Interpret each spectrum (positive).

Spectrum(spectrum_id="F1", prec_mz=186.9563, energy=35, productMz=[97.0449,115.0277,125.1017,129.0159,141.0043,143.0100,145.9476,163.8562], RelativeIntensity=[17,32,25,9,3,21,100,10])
Reads as inorganic or metal-containing ion. This scan alone may not settle the call. It comes off at 12.8 min.

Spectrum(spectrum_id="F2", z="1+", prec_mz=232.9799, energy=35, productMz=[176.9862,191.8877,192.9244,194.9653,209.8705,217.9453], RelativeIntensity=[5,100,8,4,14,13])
Reads as inorganic or metal-containing ion. This scan alone may not settle the call. It comes off at 12.8 min.

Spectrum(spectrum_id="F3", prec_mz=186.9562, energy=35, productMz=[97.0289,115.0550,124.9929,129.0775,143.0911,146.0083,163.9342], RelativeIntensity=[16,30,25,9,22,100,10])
Reads as inorganic or metal-containing ion. This scan alone may not settle the call. It comes off at 12.8 min.

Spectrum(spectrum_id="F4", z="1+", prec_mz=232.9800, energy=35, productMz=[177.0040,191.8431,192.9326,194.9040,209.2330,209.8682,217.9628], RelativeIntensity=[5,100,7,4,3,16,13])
Reads as inorganic or metal-containing ion. This scan alone may not settle the call. It comes off at 12.9 min.

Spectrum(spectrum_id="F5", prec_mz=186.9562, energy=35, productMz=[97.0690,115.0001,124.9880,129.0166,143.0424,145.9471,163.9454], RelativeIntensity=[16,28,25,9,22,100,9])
Reads as inorganic or metal-containing ion. This scan alone may not settle the call. It comes off at 12.9 min.

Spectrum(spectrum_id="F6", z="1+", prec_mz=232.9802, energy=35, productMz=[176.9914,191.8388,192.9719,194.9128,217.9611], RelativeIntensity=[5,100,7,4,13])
Reads as inorganic or metal-containing ion. This scan alone may not settle the call. It comes off at 12.9 min.

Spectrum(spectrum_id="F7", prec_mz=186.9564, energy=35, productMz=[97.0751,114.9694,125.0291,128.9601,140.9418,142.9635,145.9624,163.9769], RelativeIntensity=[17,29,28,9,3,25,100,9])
Reads as inorganic or metal-containing ion. It comes off at 12.9 min.

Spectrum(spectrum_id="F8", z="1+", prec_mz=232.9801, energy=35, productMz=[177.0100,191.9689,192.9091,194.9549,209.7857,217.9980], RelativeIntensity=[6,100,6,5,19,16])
Reads as inorganic or metal-containing ion. It comes off at 12.9 min.

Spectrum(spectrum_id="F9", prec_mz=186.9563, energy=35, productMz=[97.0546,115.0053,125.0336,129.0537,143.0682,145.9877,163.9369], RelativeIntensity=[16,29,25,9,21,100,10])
Reads as inorganic or metal-containing ion. This scan alone may not settle the call. It comes off at 12.9 min.

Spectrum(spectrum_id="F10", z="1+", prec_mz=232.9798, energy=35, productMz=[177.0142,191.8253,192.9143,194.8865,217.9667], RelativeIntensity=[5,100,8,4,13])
Reads as inorganic or metal-containing ion. This scan alone may not settle the call. It comes off at 13.0 min.

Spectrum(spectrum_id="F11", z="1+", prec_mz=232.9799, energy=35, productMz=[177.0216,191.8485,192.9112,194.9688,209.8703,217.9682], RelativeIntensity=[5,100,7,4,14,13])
Reads as inorganic or metal-containing ion. It comes off at 13.0 min.

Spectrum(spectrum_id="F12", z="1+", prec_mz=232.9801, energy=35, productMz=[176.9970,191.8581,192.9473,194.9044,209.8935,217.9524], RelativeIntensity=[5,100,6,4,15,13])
Reads as inorganic or metal-containing ion. This scan alone may not settle the call. It comes off at 13.1 min.

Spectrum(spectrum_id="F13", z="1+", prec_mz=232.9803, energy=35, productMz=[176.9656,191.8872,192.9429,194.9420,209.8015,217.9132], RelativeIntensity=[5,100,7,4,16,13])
Reads as inorganic or metal-containing ion. This scan alone may not settle the call. It comes off at 13.1 min.

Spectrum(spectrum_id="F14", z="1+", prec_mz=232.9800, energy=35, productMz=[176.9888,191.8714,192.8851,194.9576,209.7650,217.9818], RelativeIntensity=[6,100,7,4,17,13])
Reads as inorganic or metal-containing ion. It comes off at 13.2 min.

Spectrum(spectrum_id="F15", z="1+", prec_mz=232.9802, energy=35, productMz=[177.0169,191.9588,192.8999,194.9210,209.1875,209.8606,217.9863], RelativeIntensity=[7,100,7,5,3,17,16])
Reads as inorganic or metal-containing ion. It comes off at 13.2 min.

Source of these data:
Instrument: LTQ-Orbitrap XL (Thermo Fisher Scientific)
Sample: blank or medium control
Data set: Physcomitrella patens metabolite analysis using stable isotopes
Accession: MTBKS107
